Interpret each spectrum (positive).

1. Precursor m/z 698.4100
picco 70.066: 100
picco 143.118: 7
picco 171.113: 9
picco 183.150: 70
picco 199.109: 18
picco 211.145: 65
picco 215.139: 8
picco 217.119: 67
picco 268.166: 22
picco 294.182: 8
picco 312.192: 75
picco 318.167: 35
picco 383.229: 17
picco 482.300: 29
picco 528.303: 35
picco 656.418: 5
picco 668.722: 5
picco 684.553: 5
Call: Ion C32H56N7O10+, likely [M+H]+ of C32H55N7O10; structure open. RT 6.6 min.

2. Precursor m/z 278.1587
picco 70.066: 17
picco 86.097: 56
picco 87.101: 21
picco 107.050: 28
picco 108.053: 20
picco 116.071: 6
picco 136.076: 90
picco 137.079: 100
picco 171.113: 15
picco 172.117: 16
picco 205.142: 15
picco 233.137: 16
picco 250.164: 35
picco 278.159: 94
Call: Neutral losses: CO to 250.164, CH3NO to 233.137. Best ion formula, uncertain: C15H21N2O3+. What was isolated is the M+1 isotope of that ion. RT 6.7 min.

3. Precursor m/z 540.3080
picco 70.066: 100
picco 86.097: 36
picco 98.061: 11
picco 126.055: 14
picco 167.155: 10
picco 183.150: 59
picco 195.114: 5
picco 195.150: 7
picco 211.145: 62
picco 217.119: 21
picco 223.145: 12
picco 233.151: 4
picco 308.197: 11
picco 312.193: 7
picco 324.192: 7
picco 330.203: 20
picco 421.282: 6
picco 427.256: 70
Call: By mass alone: 167.155 C10H19N2+, 126.055 C6H8NO2+, 98.061 C5H8NO+, 86.097 C5H12N+. Commonly read as 86.097 (leucine or isoleucine immonium), though other structures fit. Formula: undetermined. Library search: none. RT 6.7 min.

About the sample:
Organism or sample type: Bacillus amyloliquefaciens
Instrument: Q Exactive
Preparation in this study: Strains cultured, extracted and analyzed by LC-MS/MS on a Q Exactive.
Strain: GZYCT-4
Dataset: Tiny Earth JGI strains Batch 1
Tags: Tiny Earth, JGI, Antibiotic Discovery
Accession: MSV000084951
